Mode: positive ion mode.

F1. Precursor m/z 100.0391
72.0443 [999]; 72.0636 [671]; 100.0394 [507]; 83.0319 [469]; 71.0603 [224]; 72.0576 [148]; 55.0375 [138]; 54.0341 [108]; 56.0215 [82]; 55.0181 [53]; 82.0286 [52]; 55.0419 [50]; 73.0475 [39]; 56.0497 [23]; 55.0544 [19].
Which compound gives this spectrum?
Ion C4H6NO2+, likely [M+H]+ of C4H5NO2; structure open. Eluted at 155 s.

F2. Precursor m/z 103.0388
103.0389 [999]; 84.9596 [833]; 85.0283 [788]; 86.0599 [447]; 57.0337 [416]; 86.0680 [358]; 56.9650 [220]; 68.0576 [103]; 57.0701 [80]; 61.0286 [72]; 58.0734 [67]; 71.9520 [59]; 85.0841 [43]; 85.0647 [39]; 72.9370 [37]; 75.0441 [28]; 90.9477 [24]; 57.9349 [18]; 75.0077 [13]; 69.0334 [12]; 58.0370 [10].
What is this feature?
Ion C4H7O3+, likely [M+H]+ of C4H6O3; structure open. Eluted at 156 s.

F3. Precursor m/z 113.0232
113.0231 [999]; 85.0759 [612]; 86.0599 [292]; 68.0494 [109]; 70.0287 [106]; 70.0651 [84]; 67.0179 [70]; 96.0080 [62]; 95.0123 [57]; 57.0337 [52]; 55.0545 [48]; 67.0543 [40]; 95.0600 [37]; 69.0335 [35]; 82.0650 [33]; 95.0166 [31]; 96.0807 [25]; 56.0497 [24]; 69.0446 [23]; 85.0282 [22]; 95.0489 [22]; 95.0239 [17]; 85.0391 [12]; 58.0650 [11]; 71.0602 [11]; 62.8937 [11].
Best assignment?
Precursor loses CH2O2 to 67.0179. Low-mass fragments fit 95.0123 C5H3O2+, 69.0335 C4H5O+, 67.0179 C4H3O+, 57.0337 C3H5O+. Eluted at 158 s.

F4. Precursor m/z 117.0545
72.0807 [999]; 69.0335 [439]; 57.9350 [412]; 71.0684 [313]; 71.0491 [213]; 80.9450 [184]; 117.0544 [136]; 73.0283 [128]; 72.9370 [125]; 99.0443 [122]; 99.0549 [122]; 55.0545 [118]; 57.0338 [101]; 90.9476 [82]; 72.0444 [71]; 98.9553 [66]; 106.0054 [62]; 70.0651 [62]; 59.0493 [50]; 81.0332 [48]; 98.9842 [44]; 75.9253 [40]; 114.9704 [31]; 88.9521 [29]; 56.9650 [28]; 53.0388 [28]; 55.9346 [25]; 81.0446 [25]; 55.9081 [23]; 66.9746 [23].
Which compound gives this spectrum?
Best ion formula, uncertain: C5H9O3+. Eluted at 158 s.

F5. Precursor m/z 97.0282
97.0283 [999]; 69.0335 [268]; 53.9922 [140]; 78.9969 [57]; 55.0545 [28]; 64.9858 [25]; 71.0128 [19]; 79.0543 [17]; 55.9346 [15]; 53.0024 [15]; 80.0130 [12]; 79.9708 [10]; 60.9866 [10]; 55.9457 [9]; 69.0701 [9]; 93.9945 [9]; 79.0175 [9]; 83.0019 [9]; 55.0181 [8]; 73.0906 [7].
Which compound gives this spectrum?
Best ion formula, uncertain: C5H5O2+. Eluted at 159 s.
Structure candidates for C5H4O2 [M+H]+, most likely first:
- 4-Pyrone, O=c1ccocc1, p=35%
- something else, p=65%
Peak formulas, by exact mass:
- 97.0283 C5H5O2+ precursor
- 71.0128 C3H3O2+ loss of C2H2
- 69.0335 C4H5O+ loss of CO
- 53.0024 C3HO+ loss of C2H4O

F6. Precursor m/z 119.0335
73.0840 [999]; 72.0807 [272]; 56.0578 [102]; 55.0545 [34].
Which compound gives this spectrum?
Ion formula C4H7O4+; adduct and structure open. This scan alone may not settle the call. Some main peaks are unassigned, so the spectrum may be mixed. Eluted at 159 s.

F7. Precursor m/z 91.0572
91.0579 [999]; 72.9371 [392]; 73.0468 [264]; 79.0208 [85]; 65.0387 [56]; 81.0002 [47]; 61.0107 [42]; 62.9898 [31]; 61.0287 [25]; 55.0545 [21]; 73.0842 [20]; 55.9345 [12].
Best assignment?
Precursor loses H2O to 73.0468. Eluted at 160 s.

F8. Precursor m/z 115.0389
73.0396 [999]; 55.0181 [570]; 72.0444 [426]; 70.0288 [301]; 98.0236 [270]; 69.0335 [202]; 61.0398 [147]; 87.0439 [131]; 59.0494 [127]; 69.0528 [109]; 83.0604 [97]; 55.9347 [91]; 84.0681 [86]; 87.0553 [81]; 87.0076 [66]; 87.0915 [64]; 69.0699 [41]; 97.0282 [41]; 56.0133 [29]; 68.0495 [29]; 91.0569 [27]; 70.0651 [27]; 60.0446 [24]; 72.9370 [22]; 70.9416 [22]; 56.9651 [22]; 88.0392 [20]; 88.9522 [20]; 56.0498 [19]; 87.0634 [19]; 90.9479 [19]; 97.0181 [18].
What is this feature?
Ion C5H7O3+, likely [M+H]+ of C5H6O3; structure open. Eluted at 160 s.

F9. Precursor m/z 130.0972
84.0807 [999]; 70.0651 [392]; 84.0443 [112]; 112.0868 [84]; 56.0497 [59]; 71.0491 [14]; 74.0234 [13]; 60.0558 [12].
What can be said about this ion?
Ion formula C5H12N3O+; adduct and structure open. Eluted at 162 s.

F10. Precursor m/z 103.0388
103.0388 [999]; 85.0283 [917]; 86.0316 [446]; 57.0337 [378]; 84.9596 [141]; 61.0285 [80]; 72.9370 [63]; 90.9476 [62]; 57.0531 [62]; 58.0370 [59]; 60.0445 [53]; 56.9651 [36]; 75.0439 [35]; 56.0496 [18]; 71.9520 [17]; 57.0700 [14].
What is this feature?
Best ion formula, uncertain: C4H7O3+. Eluted at 163 s.
Peak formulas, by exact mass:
- 103.0388 C4H7O3+ precursor
- 85.0283 C4H5O2+ loss of H2O
- 61.0285 C2H5O2+ loss of C2H2O
- 57.0337 C3H5O+ loss of CH2O2

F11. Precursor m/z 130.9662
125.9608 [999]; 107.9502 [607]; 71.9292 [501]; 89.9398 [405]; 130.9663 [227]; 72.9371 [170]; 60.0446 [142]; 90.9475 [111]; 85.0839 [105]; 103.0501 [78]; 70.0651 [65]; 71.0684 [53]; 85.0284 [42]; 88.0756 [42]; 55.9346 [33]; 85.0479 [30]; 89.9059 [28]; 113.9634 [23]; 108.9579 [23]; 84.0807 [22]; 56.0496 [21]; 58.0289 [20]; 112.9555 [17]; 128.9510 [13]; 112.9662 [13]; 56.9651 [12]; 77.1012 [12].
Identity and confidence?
Reads as inorganic or metal-containing ion. Eluted at 164 s.

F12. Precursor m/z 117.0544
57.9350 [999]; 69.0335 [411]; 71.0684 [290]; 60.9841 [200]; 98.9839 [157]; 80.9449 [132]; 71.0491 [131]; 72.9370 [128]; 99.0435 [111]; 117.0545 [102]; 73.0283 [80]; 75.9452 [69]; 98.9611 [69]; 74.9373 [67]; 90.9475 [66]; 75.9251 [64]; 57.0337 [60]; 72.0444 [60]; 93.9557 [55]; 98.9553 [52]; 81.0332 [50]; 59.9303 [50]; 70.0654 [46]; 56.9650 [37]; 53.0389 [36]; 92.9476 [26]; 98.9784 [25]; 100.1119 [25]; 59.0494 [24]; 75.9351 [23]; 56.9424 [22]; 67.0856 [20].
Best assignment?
Ion C5H9O3+, likely [M+H]+ of C5H8O3; structure open. Eluted at 165 s.

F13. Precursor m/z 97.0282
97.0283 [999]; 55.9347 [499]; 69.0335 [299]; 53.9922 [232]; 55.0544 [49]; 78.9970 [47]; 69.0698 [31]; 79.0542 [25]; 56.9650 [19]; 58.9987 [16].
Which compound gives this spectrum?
Best ion formula, uncertain: C5H5O2+. Eluted at 166 s.

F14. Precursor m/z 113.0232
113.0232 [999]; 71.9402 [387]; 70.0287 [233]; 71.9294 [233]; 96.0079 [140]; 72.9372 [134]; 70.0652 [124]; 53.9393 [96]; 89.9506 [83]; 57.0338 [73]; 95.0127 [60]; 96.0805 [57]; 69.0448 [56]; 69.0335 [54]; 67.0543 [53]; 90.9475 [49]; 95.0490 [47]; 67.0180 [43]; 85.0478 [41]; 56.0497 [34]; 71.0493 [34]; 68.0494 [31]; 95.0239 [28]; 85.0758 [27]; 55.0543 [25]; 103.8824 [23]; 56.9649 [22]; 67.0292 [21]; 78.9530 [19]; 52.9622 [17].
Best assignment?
Precursor loses H2O to 95.0127, CO2 to 69.0335, CH2O2 to 67.0180. Low-mass fragments fit 95.0127 C5H3O2+, 69.0335 C4H5O+, 67.0292 C3H3N2+, 67.0180 C4H3O+, 57.0338 C3H5O+. Eluted at 167 s.

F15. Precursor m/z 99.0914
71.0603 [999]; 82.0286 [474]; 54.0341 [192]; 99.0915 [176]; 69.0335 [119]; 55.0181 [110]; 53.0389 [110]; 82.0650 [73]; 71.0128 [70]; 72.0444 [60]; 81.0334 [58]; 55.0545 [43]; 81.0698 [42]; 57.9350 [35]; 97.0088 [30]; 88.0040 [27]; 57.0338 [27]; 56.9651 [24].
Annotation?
Ion C5H11N2+, likely [M+H]+ of C5H10N2; structure open. Eluted at 167 s.
Peak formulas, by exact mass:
- 99.0915 C5H11N2+ precursor
- 82.0650 C5H8N+ loss of NH3
- 71.0603 C3H7N2+ loss of C2H4
- 55.0545 C4H7+ loss of CH4N2
- 54.0341 C3H4N+ loss of C2H7N
- 53.0389 C4H5+ loss of CH6N2

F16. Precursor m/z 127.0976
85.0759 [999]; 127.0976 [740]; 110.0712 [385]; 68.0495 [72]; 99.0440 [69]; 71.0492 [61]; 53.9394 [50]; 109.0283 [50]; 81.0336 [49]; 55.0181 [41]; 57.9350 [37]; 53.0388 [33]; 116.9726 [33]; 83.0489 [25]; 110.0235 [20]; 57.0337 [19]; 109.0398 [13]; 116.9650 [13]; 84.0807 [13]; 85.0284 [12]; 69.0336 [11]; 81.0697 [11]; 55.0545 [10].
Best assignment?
Ion C5H11N4+, likely [M+H]+ of C5H10N4; structure open. This scan alone may not settle the call. Eluted at 167 s.
Structure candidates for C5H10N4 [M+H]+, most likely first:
- 2-(3-cyanopropyl)guanidine, N#CCCCN=C(N)N, p=28%
- N=C(N)N1CCCC1=N (in silico), p=5%
- 5-methyl-4,5-dihydropyrimidine-2,6-diamine, CC1CN=C(N)N=C1N, p=3%
- something else, p=64%
Peak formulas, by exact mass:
- 127.0976 C5H11N4+ precursor
- 110.0712 C5H8N3+ loss of NH3
- 85.0759 C4H9N2+ loss of CH2N2
- 68.0495 C4H6N+ loss of CH5N3

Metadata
Organism: Homo sapiens
Material: serum (reference material SRM 971)
Method: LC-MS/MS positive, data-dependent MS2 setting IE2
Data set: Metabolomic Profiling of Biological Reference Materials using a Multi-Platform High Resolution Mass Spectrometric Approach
